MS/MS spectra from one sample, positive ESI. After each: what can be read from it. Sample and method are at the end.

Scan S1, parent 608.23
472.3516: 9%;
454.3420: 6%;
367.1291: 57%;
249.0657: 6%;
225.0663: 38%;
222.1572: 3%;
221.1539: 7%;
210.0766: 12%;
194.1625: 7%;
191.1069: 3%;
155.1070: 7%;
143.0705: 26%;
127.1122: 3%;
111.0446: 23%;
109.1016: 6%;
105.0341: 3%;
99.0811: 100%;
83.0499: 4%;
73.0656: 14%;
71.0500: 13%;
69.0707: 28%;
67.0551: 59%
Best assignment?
Fragments with one fitting formula: 155.1070 C9H15O2+, 143.0705 C7H11O3+, 111.0446 C6H7O2+, 109.1016 C8H13+, 99.0811 C6H11O+. No confident formula. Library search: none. RT 1843 s.

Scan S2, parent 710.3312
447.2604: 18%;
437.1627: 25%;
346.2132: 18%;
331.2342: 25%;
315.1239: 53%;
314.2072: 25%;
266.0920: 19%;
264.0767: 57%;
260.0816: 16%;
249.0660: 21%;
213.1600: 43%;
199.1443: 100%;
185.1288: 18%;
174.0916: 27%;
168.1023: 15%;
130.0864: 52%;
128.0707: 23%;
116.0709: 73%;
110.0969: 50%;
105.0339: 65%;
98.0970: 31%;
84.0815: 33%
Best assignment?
Fragments with one fitting formula: 168.1023 C9H14NO2+, 130.0864 C6H12NO2+, 128.0707 C6H10NO2+, 116.0709 C5H10NO2+, 110.0969 C7H12N+, 98.0970 C6H12N+. No confident formula. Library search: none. RT 1859 s.

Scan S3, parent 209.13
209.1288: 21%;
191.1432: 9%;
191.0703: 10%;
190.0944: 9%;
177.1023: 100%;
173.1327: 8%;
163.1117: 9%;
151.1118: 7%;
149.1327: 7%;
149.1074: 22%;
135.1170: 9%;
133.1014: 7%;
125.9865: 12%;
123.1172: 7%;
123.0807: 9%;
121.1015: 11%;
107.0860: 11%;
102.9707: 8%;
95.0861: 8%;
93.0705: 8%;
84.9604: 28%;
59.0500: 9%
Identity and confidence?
Fragments with one fitting formula: 173.1327 C13H17+, 163.1117 C11H15O+, 151.1118 C10H15O+, 149.1074 C9H13N2+, 135.1170 C10H15+, 133.1014 C10H13+, 123.1172 C9H15+, 123.0807 C8H11O+, 121.1015 C9H13+, 107.0860 C8H11+, 95.0861 C7H11+, 93.0705 C7H9+. No confident formula. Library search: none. RT 1859 s.

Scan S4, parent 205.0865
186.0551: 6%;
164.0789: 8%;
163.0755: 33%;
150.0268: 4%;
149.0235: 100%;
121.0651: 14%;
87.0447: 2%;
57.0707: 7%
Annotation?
Fragments with one fitting formula: 121.0651 C8H9O+. No confident formula. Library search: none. RT 1846 s.

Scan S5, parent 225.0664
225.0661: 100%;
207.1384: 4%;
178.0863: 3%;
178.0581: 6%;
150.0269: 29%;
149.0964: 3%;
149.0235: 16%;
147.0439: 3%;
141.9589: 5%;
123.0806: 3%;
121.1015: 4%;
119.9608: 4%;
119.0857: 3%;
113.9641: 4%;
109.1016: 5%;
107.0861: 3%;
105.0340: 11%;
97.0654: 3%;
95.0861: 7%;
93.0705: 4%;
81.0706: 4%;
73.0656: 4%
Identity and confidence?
Fragments with one fitting formula: 149.0964 C10H13O+, 123.0806 C8H11O+, 121.1015 C9H13+, 119.0857 C9H11+, 109.1016 C8H13+, 107.0861 C8H11+, 97.0654 C6H9O+, 95.0861 C7H11+, 93.0705 C7H9+. No confident formula. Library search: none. RT 1852 s.

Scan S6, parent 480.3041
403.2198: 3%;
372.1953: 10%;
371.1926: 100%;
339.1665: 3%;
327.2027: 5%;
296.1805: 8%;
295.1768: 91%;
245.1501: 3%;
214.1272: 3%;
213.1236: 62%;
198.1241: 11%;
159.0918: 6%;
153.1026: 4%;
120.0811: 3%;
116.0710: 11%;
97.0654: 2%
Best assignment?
Fragments with one fitting formula: 159.0918 C10H11N2+, 116.0710 C5H10NO2+. No confident formula. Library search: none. RT 1847 s.

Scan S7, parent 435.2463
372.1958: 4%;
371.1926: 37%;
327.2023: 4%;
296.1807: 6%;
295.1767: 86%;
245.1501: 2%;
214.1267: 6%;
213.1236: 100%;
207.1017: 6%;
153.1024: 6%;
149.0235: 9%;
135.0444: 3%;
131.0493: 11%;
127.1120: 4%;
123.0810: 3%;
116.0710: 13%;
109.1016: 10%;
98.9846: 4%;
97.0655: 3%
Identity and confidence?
Fragments with one fitting formula: 153.1024 C8H13N2O+, 116.0710 C5H10NO2+, 109.1016 C8H13+. No confident formula. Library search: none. RT 1846 s.

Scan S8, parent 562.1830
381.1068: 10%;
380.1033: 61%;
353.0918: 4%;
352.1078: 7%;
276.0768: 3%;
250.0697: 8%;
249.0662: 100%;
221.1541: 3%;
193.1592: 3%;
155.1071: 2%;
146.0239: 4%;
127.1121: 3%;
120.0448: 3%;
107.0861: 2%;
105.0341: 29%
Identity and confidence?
No confident formula. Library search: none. RT 1857 s.

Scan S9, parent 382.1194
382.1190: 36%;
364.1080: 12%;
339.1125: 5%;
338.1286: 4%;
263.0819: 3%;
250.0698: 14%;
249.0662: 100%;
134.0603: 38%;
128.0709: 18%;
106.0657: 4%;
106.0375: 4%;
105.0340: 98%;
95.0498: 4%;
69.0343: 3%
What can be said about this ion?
Fragments with one fitting formula: 128.0709 C6H10NO2+. No confident formula. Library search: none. RT 1856 s.

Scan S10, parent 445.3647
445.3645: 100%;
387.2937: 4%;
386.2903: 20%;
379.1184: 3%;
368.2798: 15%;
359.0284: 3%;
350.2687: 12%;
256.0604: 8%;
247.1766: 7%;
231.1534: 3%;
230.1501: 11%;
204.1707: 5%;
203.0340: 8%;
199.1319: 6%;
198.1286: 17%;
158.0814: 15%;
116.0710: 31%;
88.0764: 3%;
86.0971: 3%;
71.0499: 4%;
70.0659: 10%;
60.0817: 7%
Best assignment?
Fragments with one fitting formula: 158.0814 C7H12NO3+, 116.0710 C5H10NO2+, 86.0971 C5H12N+. No confident formula. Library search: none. RT 1849 s.

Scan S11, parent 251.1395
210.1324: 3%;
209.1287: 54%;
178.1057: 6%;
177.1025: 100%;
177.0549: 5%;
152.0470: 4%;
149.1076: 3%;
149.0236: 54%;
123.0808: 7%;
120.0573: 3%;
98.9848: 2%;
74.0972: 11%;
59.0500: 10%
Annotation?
Fragments with one fitting formula: 123.0808 C8H11O+. No confident formula. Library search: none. RT 1852 s.

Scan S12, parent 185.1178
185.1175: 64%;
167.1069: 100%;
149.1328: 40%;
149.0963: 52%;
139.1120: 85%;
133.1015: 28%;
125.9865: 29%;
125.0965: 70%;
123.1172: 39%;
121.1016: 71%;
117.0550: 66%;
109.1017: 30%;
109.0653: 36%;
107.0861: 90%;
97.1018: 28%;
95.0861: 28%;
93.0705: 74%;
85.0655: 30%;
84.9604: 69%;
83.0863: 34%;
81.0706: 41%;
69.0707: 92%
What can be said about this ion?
Fragments with one fitting formula: 167.1069 C10H15O2+, 139.1120 C9H15O+, 133.1015 C10H13+, 125.0965 C8H13O+, 123.1172 C9H15+, 121.1016 C9H13+, 117.0550 C5H9O3+, 109.1017 C8H13+, 109.0653 C7H9O+, 107.0861 C8H11+, 97.1018 C7H13+, 95.0861 C7H11+, 93.0705 C7H9+. No confident formula. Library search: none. RT 1851 s.

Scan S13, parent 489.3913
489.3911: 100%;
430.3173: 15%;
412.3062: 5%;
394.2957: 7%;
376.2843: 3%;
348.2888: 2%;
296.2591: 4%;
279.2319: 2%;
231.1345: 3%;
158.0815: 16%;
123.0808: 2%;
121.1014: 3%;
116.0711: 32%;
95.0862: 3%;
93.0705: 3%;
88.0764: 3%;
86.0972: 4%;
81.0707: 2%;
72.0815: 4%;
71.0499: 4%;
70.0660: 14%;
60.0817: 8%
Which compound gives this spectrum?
Fragments with one fitting formula: 158.0815 C7H12NO3+, 123.0808 C8H11O+, 121.1014 C9H13+, 116.0711 C5H10NO2+, 95.0862 C7H11+, 93.0705 C7H9+. No confident formula. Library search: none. RT 1856 s.

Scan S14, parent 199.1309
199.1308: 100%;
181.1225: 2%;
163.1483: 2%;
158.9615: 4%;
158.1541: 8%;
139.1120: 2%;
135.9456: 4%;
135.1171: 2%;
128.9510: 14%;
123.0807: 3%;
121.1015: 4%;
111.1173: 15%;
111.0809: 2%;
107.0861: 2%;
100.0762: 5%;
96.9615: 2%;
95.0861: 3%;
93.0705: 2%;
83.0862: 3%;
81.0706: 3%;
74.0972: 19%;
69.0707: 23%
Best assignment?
Fragments with one fitting formula: 123.0807 C8H11O+. No confident formula. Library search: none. RT 1858 s.

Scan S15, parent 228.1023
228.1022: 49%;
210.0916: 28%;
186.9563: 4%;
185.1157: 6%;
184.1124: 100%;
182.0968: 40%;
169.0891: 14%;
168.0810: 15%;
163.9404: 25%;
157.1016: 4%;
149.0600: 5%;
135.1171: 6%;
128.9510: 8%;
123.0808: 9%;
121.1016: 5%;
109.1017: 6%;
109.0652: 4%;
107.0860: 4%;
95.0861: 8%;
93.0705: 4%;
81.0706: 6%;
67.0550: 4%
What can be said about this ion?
Fragments with one fitting formula: 95.0861 C7H11+. No confident formula. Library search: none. RT 1857 s.

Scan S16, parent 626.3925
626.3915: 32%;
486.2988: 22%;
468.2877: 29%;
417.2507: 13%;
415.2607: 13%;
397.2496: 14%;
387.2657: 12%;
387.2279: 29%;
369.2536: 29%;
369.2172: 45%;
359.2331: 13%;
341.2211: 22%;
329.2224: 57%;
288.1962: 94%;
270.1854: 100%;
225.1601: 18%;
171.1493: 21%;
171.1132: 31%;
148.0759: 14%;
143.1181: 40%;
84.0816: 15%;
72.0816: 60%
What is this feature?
Fragments with one fitting formula: 171.1493 C9H19N2O+, 171.1132 C8H15N2O2+, 143.1181 C7H15N2O+. No confident formula. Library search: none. RT 1851 s.

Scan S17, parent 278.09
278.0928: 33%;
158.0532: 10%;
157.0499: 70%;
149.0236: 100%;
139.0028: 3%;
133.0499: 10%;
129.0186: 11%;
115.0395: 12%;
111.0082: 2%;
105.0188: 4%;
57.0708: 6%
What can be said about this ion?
Fragments with one fitting formula: 157.0499 C7H9O4+, 133.0499 C5H9O4+, 129.0186 C5H5O4+, 115.0395 C5H7O3+. No confident formula. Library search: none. RT 1857 s.

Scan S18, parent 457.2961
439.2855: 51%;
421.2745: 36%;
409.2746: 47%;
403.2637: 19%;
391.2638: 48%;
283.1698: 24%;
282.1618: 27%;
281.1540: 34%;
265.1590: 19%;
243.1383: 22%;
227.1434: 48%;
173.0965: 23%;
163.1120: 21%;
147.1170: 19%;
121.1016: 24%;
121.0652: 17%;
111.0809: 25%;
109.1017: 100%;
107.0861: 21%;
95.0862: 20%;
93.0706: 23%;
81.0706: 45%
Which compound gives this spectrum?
Fragments with one fitting formula: 163.1120 C11H15O+, 147.1170 C11H15+, 121.1016 C9H13+, 121.0652 C8H9O+, 111.0809 C7H11O+, 109.1017 C8H13+, 107.0861 C8H11+, 95.0862 C7H11+, 93.0706 C7H9+. No confident formula. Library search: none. RT 1840 s.

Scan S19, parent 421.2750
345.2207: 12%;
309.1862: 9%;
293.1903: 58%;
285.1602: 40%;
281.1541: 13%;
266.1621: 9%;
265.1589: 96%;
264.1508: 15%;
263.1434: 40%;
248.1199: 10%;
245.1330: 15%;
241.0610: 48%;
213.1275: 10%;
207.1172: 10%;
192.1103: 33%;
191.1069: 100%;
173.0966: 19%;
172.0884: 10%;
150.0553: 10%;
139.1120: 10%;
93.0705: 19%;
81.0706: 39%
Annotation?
Fragments with one fitting formula: 139.1120 C9H15O+, 93.0705 C7H9+. No confident formula. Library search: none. RT 1843 s.

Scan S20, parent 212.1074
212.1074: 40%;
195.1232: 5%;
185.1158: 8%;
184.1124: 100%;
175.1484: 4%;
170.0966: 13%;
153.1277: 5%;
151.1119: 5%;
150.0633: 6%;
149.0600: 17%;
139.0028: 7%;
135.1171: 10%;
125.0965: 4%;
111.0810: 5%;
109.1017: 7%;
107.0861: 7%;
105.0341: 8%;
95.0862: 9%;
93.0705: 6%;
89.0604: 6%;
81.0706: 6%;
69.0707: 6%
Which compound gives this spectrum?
Fragments with one fitting formula: 170.0966 C12H12N+, 135.1171 C10H15+, 93.0705 C7H9+. No confident formula. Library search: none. RT 1852 s.

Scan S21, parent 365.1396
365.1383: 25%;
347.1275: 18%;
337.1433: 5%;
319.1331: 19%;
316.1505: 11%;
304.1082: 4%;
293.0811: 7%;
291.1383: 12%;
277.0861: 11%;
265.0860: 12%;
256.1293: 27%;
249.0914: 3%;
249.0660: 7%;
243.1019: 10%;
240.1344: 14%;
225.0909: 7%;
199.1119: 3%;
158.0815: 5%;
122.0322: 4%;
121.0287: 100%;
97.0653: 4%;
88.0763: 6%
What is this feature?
Fragments with one fitting formula: 158.0815 C7H12NO3+, 88.0763 C4H10NO+. No confident formula. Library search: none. RT 1850 s.

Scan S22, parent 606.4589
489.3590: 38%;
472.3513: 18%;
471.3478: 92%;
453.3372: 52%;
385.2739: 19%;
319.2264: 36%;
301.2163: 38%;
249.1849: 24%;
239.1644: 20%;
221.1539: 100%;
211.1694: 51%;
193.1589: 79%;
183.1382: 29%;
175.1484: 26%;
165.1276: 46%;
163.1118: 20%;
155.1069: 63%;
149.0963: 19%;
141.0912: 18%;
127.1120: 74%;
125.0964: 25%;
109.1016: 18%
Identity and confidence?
Fragments with one fitting formula: 165.1276 C11H17O+, 163.1118 C11H15O+, 155.1069 C9H15O2+, 149.0963 C10H13O+, 141.0912 C8H13O2+, 127.1120 C8H15O+, 125.0964 C8H13O+, 109.1016 C8H13+. No confident formula. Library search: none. RT 1837 s.

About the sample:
Source: Aspergillus terreus
Acquired on: Q Exactive
Dataset: FAC-MS A terreus
